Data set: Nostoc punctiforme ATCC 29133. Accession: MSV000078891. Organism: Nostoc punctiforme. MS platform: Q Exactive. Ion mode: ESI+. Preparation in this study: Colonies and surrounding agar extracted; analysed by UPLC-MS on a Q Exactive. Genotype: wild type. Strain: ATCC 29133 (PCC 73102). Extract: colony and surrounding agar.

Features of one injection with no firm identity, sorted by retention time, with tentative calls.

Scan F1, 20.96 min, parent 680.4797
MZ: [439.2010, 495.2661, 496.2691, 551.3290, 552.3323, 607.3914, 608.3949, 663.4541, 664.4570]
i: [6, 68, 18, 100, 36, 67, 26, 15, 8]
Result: Likely Tris(2,4-di-tert-butylphenyl)phosphate, CC(C)(C)c1ccc(OP(=O)(Oc2ccc(C(C)(C)C)cc2C(C)(C)C)Oc2ccc(C(C)(C)C)cc2C(C)(C)C)c(C(C)(C)C)c1 (C42H63O4P, [M+NH4]+). Likely class: Organic phosphoric acids and derivatives.
Possible structures for C42H63O4P [M+NH4]+ (probability): Tris(2,4-di-tert-butylphenyl)phosphate, CC(C)(C)c1ccc(OP(=O)(Oc2ccc(C(C)(C)C)cc2C(C)(C)C)Oc2ccc(C(C)(C)C)cc2C(C)(C)C)c(C(C)(C)C)c1 0.80; not listed 0.20
Peaks: 663.4541 C42H64O4P+; 607.3914 C38H56O4P+; 551.3290 C34H48O4P+; 495.2661 C30H40O4P+

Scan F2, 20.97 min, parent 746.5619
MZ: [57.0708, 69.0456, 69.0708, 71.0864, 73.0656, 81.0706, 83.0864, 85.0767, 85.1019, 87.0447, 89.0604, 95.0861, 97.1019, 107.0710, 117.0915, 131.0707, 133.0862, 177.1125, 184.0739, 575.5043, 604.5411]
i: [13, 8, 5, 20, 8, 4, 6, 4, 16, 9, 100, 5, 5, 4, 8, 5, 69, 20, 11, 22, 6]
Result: Ion C37H80NO13+, likely [M+NH4]+ of C37H76O13; structure open. Likely class: Organooxygen compounds.
Possible structures for C37H76O13 [M+NH4]+ (probability): CCCCCCCCCCCCCOCCOCCOCCOCCOCCOCCOCCOCCOCCOCCOCCOCCO 0.48; CCCCCCCOCCOCCOCCOCCOCCOCCOCCOCCOCCOCCOCCOCCOCCCCCC 0.03; not listed 0.49
Peaks: 184.0739 C9H12O4+•; 177.1125 C8H17O4+; 133.0862 C6H13O3+; 131.0707 C6H11O3+; 117.0915 C6H13O2+; 107.0710 C4H11O3+; 97.1019 C7H13+; 95.0861 C7H11+; 89.0604 C4H9O2+; 87.0447 C4H7O2+; 85.1019 C6H13+; 83.0864 C6H11+; 81.0706 C6H9+; 73.0656 C4H9O+; 71.0864 C5H11+; 69.0708 C5H9+; 57.0708 C4H9+

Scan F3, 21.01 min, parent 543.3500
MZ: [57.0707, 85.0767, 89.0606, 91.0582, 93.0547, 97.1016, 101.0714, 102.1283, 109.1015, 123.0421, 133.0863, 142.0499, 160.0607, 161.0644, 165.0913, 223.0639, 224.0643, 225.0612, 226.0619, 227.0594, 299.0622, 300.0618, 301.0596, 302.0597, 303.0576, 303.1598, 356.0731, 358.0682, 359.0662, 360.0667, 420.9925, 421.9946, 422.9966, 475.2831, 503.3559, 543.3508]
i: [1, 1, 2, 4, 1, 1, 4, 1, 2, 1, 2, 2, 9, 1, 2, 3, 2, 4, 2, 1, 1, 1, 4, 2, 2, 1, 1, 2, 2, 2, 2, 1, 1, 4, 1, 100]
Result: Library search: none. Formula: undetermined. By mass alone: 142.0499 C6H8NO3+, 109.1015 C8H13+, 102.1283 C6H16N+, 101.0714 C4H9N2O+, 97.1016 C7H13+, 93.0547 C3H9O3+, 89.0606 C4H9O2+, 85.0767 C4H9N2+, 57.0707 C4H9+. Commonly read as 89.0606 (polyethylene glycol unit), though other structures fit.
